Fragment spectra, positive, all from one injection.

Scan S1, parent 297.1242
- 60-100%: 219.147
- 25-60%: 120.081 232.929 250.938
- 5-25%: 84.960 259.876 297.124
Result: C12H22N2NaO3S+; most likely C12H22N2O3S as [M+Na]+. No structure assigned. Likely class: Carboxylic acids and derivatives. This ion alone may not settle the call. Confidence 0.76. Retention time: 2.2 min.
Peak formulas, by exact mass: 297.124 C12H22N2NaO3S+ (precursor); 219.147 C11H20N2NaO+; 120.081 C8H10N+

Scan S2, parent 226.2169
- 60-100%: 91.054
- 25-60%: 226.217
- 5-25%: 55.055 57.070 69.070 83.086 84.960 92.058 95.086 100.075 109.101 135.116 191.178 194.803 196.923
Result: Tentative composition C14H28NO+. The call may need more than this one scan. Confidence 0.71. Retention time: 5.0 min.
Peak formulas, by exact mass: 226.217 C14H28NO+ (precursor); 109.101 C8H13+; 100.075 C5H10NO+; 95.086 C7H11+; 91.054 C7H7+; 83.086 C6H11+; 69.070 C5H9+; 57.070 C4H9+; 55.055 C4H7+

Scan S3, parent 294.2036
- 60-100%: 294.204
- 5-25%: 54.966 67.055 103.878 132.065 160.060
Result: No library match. No confident formula. Fragments with one fitting formula: 132.065 C5H10NO3+, 67.055 C5H7+. Retention time: 5.0 min.

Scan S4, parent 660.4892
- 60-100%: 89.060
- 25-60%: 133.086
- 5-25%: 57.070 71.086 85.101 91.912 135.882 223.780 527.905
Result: [M+NH4]+ of C32H66O12; a weak lead is CCCCCCCCCCOCCOCCOCCOCCOCCOCCOCCOCCOCCOCCOCCO or something close to it. Likely class: Organooxygen compounds. Confidence 0.59. Retention time: 6.3 min.
Possible structures for C32H66O12 [M+NH4]+ (probability): CCCCCCCCCCOCCOCCOCCOCCOCCOCCOCCOCCOCCOCCOCCO (0.59); other (0.41)
Peak formulas, by exact mass: 133.086 C6H13O3+; 89.060 C4H9O2+; 85.101 C6H13+; 71.086 C5H11+; 57.070 C4H9+

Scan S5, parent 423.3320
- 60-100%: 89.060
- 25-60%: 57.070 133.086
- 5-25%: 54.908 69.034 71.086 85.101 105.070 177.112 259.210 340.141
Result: [M+H]+ of C22H46O7; a weak lead is CCCCCCCCCCOCCOCCOCCOCCOCCOCCO or something close to it. Likely class: Organooxygen compounds. Confidence 0.58. Retention time: 6.3 min.
Possible structures for C22H46O7 [M+H]+ (probability): CCCCCCCCCCOCCOCCOCCOCCOCCOCCO (0.58); other (0.42)
Peak formulas, by exact mass: 177.112 C8H17O4+; 133.086 C6H13O3+; 105.070 C8H9+; 89.060 C4H9O2+; 85.101 C6H13+; 71.086 C5H11+; 69.034 C4H5O+; 57.070 C4H9+

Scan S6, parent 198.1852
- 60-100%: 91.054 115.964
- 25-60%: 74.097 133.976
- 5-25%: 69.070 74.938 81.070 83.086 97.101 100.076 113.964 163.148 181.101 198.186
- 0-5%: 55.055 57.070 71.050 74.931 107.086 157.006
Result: Tentative composition C12H24NO+. The call may need more than this one scan. Confidence 0.74. Retention time: 7.3 min.
Possible structures for C12H23NO [M+H]+ (probability): Azacyclotridecan-2-one, O=C1CCCCCCCCCCCN1 (0.29); 2-cyclohexyl-N,N-diethylacetamide, CCN(CC)C(=O)CC1CCCCC1 (0.03); other (0.68)
Peak formulas, by exact mass: 198.186 C12H24NO+ (precursor); 163.148 C12H19+; 107.086 C8H11+; 100.076 C5H10NO+; 97.101 C7H13+; 91.054 C7H7+; 83.086 C6H11+; 81.070 C6H9+; 74.097 C4H12N+; 69.070 C5H9+; 57.070 C4H9+

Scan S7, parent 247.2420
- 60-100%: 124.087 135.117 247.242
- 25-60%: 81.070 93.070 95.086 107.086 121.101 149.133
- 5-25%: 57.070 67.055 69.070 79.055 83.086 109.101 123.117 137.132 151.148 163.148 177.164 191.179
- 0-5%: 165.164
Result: Composition C18H31+; not identified further. Confidence 1.00. Retention time: 7.8 min.
Peak formulas, by exact mass: 247.242 C18H31+ (precursor); 191.179 C14H23+; 177.164 C13H21+; 163.148 C12H19+; 151.148 C11H19+; 149.133 C11H17+; 137.132 C10H17+; 135.117 C10H15+; 123.117 C9H15+; 121.101 C9H13+; 109.101 C8H13+; 107.086 C8H11+; 95.086 C7H11+; 93.070 C7H9+; 83.086 C6H11+; 81.070 C6H9+; 79.055 C6H7+; 69.070 C5H9+; 67.055 C5H7+; 57.070 C4H9+

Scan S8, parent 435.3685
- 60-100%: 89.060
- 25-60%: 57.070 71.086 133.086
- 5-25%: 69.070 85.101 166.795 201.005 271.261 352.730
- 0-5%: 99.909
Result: [M+H]+ of C24H50O6; a weak lead is CCCCCCCCCCCCCCOCCOCCOCCOCCOCCO or something close to it. Confidence 0.51. Retention time: 7.9 min.
Possible structures for C24H50O6 [M+H]+ (probability): CCCCCCCCCCCCCCOCCOCCOCCOCCOCCO (0.51); other (0.49)
Peak formulas, by exact mass: 85.101 C6H13+; 71.086 C5H11+; 69.070 C5H9+; 57.070 C4H9+

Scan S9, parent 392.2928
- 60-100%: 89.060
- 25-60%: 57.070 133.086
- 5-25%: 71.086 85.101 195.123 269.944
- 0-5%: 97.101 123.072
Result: Tentative composition C22H43KNO2+. This ion alone may not settle the call. Confidence 0.53. Retention time: 7.9 min.
Peak formulas, by exact mass: 97.101 C7H13+; 85.101 C6H13+; 71.086 C5H11+; 57.070 C4H9+

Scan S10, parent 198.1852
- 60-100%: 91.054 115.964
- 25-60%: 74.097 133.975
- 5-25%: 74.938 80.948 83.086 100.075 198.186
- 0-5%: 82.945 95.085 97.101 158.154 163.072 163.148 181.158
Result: Composition C12H24NO+; not identified further. Much of the strong signal is not assigned to this ion. Retention time: 8.3 min.

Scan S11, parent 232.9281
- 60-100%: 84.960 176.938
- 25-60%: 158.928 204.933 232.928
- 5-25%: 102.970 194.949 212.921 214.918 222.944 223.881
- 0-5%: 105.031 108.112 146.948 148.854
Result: Likely inorganic or metal-containing ion. Confidence 0.80. Retention time: 12.0 min.

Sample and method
Organism or sample type: Homo sapiens
MS platform: Q Exactive
Sampling clock time: 23:15
Material: blood plasma
Clinical group: sleep deprivation
Method: C18 positive mode Q Exactive
Extract: methanol-water (4:1)
Time: Visit1
Title: ONR Primary - Human-Plasma
